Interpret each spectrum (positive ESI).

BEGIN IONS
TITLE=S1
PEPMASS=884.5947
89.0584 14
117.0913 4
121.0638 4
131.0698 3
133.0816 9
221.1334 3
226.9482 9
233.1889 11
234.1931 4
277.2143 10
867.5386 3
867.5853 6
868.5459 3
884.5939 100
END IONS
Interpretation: Small ions: 89.0584 C4H9O2+. Possible markers: 89.0584 (polyethylene glycol unit). It comes off at 14.6 min.

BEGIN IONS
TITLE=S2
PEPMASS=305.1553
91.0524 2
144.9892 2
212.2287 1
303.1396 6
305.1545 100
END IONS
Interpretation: Best ion formula, uncertain: C16H22ClN4+. This scan alone may not settle the call. It comes off at 14.3 min.

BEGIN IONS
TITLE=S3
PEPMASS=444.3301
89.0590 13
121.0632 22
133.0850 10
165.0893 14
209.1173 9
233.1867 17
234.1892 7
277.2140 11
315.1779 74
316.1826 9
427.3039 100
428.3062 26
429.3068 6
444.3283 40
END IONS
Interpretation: Likely CC(C)(C)CC(C)(C)c1ccc(OCCOCCOCCOCCOCCO)cc1 (C24H42O6, [M+NH4]+). Class: Benzene and substituted derivatives. Estimated probability 0.74. It comes off at 14.3 min.
Assigned peaks: 209.1173 = C12H17O3+; 315.1779 = C16H27O6+ (*c1ccc(OCCOCCOCCOCCOCCO)cc1); 427.3039 = C24H43O6+ (NH3 lost); 444.3283 = C24H46NO6+ precursor
Possible structures for C24H42O6 [M+NH4]+ (probability): CC(C)(C)CC(C)(C)c1ccc(OCCOCCOCCOCCOCCO)cc1, p=0.74; CCCCCC(C)(C)c1ccc(OCCOCCOCCOCCOCCO)cc1, p=0.05; not listed, p=0.21

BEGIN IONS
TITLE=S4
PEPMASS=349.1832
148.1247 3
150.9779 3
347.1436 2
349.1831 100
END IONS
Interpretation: Best ion formula, uncertain: C18H23F2N4O+. This scan alone may not settle the call. It comes off at 12.8 min.

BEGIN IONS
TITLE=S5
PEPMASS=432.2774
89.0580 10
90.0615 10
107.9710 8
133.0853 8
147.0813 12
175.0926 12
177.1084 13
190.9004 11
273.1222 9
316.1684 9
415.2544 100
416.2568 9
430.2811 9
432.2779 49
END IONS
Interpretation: Likely Nonaethylene glycol, OCCOCCOCCOCCOCCOCCOCCOCCOCCO (C18H38O10, [M+NH4]+). Class: Organooxygen compounds. This scan alone may not settle the call. Estimated probability 0.80. It comes off at 13.3 min.
Assigned peaks: 89.0580 = C4H9O2+ (*CCOCCO); 147.0813 = C10H11O+; 415.2544 = C18H39O10+ (NH3 lost); 432.2779 = C18H42NO10+ precursor
Possible structures for C18H38O10 [M+NH4]+ (probability): Nonaethylene glycol, OCCOCCOCCOCCOCCOCCOCCOCCOCCO, p=0.80; not listed, p=0.20

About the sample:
MS platform: maXis 4G
Run type: blank
Project: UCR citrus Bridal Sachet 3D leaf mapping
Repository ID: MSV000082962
